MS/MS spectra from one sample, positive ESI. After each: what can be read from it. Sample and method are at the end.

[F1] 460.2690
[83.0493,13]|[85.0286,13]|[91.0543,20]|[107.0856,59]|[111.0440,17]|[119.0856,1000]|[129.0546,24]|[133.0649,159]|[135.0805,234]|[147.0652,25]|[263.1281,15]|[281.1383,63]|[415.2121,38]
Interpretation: [M+Na]+ of C25H35N5O2; best candidate, uncertain: N=C(N)c1ccc(OCCCC2CCN(CCCOc3ccc(C(=N)N)cc3)CC2)cc1. This scan alone may not settle the call. RT = 4.6 min.
Fragment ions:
135.0805 C9H11O+
133.0649 C9H9O+
119.0856 C9H11+
107.0856 C8H11+
Chance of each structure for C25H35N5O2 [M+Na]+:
N=C(N)c1ccc(OCCCC2CCN(CCCOc3ccc(C(=N)N)cc3)CC2)cc1: 0.60
something else: 0.40

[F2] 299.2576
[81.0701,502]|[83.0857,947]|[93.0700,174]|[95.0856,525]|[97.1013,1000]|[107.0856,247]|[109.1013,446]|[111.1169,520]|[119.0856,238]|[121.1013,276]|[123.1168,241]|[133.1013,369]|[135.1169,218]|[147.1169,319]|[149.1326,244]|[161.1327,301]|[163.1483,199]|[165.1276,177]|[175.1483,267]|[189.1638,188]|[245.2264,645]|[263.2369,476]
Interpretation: C18H35O3+; most likely C18H34O3 as [M+H]+. No structure assigned. RT = 4.3 min.
Fragment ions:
263.2369 C18H31O+
245.2264 C18H29+
163.1483 C12H19+
161.1327 C12H17+
149.1326 C11H17+
147.1169 C11H15+
135.1169 C10H15+
133.1013 C10H13+
123.1168 C9H15+
121.1013 C9H13+
119.0856 C9H11+
111.1169 C8H15+
109.1013 C8H13+
107.0856 C8H11+
97.1013 C7H13+
95.0856 C7H11+
93.0700 C7H9+
83.0857 C6H11+
81.0701 C6H9+
Chance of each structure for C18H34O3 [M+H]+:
FA 18:1+1O, CCCCCCCCC1OC1CCCCCCCC(=O)O: 0.31
10-Oxooctadecanoic acid, CCCCCCCCC(=O)CCCCCCCCC(=O)O: 0.05
12-Oxooctadecanoic acid, CCCCCCC(=O)CCCCCCCCCCC(=O)O: 0.04
something else: 0.60

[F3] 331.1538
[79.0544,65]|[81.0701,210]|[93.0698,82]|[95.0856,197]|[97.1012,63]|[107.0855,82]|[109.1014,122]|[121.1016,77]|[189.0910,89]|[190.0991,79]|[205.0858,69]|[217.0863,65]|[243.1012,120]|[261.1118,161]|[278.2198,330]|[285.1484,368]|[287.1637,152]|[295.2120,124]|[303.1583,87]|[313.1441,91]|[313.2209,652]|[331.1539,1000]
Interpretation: Ion formula C19H23O5+; adduct and structure open. RT = 4.4 min.
Fragment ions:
331.1539 precursor
313.1441 C19H21O4+
303.1583 C18H23O4+
287.1637 C18H23O3+
285.1484 C18H21O3+
261.1118 C15H17O4+
243.1012 C15H15O3+
217.0863 C13H13O3+
205.0858 C12H13O3+
190.0991 C12H14O2+•
189.0910 C12H13O2+
121.1016 C9H13+
109.1014 C8H13+
107.0855 C8H11+
97.1012 C7H13+
95.0856 C7H11+
93.0698 C7H9+
81.0701 C6H9+
79.0544 C6H7+

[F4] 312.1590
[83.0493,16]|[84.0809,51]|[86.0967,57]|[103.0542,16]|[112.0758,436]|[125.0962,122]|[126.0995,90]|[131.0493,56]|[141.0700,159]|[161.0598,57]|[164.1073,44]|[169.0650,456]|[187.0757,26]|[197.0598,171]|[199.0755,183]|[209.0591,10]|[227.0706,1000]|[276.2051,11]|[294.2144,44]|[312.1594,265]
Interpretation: Likely Piperettine, O=C(C=CC=CC=Cc1ccc2c(c1)OCO2)N1CCCCC1 (C19H21NO3, [M+H]+). Likely class: Benzodioxoles. RT = 4.7 min.
Fragment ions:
312.1594 precursor
227.0706 C14H11O3+
199.0755 C13H11O2+
197.0598 C13H9O2+
169.0650 C12H9O+
164.1073 C10H14NO+
161.0598 C10H9O2+
141.0700 C11H9+
131.0493 C9H7O+
125.0962 C8H13O+
112.0758 C6H10NO+
86.0967 C5H12N+
84.0809 C5H10N+ tetrahydropyridinium (piperidine type)
Chance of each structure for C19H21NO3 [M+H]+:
Piperettine, O=C(C=CC=CC=Cc1ccc2c(c1)OCO2)N1CCCCC1: 0.71
something else: 0.29

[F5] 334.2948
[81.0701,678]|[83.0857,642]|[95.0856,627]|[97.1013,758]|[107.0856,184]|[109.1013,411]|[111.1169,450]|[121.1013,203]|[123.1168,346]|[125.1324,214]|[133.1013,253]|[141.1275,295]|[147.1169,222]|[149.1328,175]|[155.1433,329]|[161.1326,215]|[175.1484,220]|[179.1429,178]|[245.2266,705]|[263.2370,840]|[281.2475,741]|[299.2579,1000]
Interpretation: Likely 9,10-Dihydroxystearic acid, CCCCCCCCC(O)C(O)CCCCCCCC(=O)O or a close isomer (C18H36O4, [M+NH4]+). Likely class: Fatty Acyls. RT = 4.8 min.
Fragment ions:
299.2579 C18H35O3+
281.2475 C18H33O2+
263.2370 C18H31O+
245.2266 C18H29+
179.1429 C12H19O+
175.1484 C13H19+
161.1326 C12H17+
155.1433 C10H19O+
149.1328 C11H17+
147.1169 C11H15+
141.1275 C9H17O+
133.1013 C10H13+
125.1324 C9H17+
123.1168 C9H15+
121.1013 C9H13+
111.1169 C8H15+
109.1013 C8H13+
107.0856 C8H11+
97.1013 C7H13+
95.0856 C7H11+
83.0857 C6H11+
81.0701 C6H9+
Chance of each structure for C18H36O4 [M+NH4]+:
9,10-Dihydroxystearic acid, CCCCCCCCC(O)C(O)CCCCCCCC(=O)O: 0.47
9,18-dihydroxyoctadecanoic acid, O=C(O)CCCCCCCC(O)CCCCCCCCCO: 0.05
10,11-dihydroxy stearic acid, CCCCCCCC(O)C(O)CCCCCCCCC(=O)O: 0.04
10,18-dihydroxyoctadecanoic acid, O=C(O)CCCCCCCCC(O)CCCCCCCCO: 0.04
8,10-dihydroxyoctadecanoic acid, CCCCCCCCC(O)CC(O)CCCCCCC(=O)O: 0.03
something else: 0.37

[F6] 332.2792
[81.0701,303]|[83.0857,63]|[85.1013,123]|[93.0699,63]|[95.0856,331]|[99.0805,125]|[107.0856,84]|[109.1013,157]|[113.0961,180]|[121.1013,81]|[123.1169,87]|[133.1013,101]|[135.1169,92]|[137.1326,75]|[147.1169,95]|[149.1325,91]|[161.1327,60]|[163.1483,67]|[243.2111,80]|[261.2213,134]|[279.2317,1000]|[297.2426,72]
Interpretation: C18H38NO4+; most likely C18H34O4 as [M+NH4]+. No structure assigned. RT = 4.5 min.
Fragment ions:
297.2426 C18H33O3+
279.2317 C18H31O2+
261.2213 C18H29O+
243.2111 C18H27+
163.1483 C12H19+
161.1327 C12H17+
149.1325 C11H17+
147.1169 C11H15+
137.1326 C10H17+
135.1169 C10H15+
133.1013 C10H13+
123.1169 C9H15+
121.1013 C9H13+
113.0961 C7H13O+
109.1013 C8H13+
107.0856 C8H11+
99.0805 C6H11O+
95.0856 C7H11+
93.0699 C7H9+
85.1013 C6H13+
83.0857 C6H11+
81.0701 C6H9+

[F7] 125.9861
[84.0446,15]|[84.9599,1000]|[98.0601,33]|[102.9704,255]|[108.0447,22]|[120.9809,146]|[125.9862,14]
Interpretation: Likely calcium adduct ion: CaC3H4NO2+. RT = 4.7 min

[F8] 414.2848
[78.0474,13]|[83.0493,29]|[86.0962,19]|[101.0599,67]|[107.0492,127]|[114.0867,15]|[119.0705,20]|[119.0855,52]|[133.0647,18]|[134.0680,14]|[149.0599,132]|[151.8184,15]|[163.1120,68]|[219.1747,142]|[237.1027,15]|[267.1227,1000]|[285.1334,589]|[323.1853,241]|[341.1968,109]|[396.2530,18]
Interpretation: Ion formula C22H40NO6+; adduct and structure open. Much of the strong signal is not assigned to this ion. RT = 4.3 min

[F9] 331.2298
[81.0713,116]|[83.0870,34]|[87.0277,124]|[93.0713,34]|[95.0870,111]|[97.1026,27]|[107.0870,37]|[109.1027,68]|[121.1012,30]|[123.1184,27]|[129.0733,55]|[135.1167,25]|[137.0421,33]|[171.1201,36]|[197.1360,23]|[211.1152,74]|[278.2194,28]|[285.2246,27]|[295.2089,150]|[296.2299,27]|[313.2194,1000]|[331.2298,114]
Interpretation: Precursor loses H2O to 313.2194, 2 H2O to 295.2089. Tentative formulas, best first: C18H35O3S+, score 0.45. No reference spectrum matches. RT = 4.6 min

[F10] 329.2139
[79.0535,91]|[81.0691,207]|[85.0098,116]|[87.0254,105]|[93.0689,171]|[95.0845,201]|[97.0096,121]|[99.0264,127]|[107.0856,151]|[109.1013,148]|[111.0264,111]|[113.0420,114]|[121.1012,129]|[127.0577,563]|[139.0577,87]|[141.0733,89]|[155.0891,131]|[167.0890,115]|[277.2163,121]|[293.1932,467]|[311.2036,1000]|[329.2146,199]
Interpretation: Tentative composition C18H33O3S+. RT = 4.4 min.
Fragment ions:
329.2146 precursor
311.2036 C18H31O2S+
293.1932 C18H29OS+
277.2163 C18H29O2+
167.0890 C10H15S+
155.0891 C9H15S+
141.0733 C8H13S+
139.0577 C8H11S+
127.0577 C7H11S+
121.1012 C9H13+
113.0420 C6H9S+
111.0264 C6H7S+
109.1013 C8H13+
107.0856 C8H11+
99.0264 C5H7S+
87.0254 C4H7S+
85.0098 C4H5S+
81.0691 C6H9+
79.0535 C6H7+

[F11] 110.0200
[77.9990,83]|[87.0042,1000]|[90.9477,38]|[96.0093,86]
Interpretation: Likely magnesium adduct ion: MgC2H4N3O+. RT = 4.3 min

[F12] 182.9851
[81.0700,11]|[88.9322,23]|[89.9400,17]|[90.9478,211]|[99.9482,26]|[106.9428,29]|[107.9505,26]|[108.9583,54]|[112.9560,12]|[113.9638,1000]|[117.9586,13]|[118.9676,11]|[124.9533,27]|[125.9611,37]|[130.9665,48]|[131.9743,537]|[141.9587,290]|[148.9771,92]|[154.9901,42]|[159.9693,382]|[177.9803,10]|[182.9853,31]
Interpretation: Reads as inorganic or metal-containing ion. RT = 4.4 min

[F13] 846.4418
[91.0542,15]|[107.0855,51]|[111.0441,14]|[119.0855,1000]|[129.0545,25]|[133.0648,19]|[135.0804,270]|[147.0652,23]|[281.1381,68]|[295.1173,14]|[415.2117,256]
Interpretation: Tentative composition C48H64NO12+. This ion alone may not settle the call. RT = 4.5 min.
Fragment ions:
415.2117 C24H31O6+
281.1381 C15H21O5+
135.0804 C9H11O+
119.0855 C9H11+
107.0855 C8H11+

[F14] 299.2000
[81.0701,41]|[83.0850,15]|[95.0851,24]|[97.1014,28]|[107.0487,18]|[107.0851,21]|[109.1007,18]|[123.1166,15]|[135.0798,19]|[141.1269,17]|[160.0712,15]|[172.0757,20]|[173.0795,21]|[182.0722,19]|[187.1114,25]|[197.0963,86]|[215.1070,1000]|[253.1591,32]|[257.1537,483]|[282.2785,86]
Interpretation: C20H27O2+; most likely C20H26O2 as [M+H]+. No structure assigned. RT = 4.9 min.
Fragment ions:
257.1537 C17H21O2+
215.1070 C14H15O2+
197.0963 C14H13O+
81.0701 C6H9+
Chance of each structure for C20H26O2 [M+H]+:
Cc1cc(O)c(C(C)C)cc1-c1cc(C(C)C)c(O)cc1C: 0.27
Cc1cc(O)c(-c2c(O)cc(C)cc2C(C)C)c(C(C)C)c1: 0.06
Cc1cc(-c2cc(C)cc(C(C)C)c2O)c(O)c(C(C)C)c1: 0.06
Cc1cc(-c2cc(C)c(O)cc2C(C)C)c(C(C)C)cc1O: 0.05
Cc1cc(-c2cc(C)c(O)c(C(C)C)c2)cc(C(C)C)c1O: 0.04
something else: 0.52

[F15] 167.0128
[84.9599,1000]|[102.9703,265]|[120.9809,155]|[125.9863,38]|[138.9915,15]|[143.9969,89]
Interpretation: Reads as inorganic or metal-containing ion. RT = 4.3 min

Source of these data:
Organism or sample type: Homo sapiens
Mass spectrometer: Q Exactive
Clinical group: no disease reported
Method: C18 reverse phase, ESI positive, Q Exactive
Extract: methanol-water (1:1)
Material: tooth powder
Project: phase2 1000 teeth
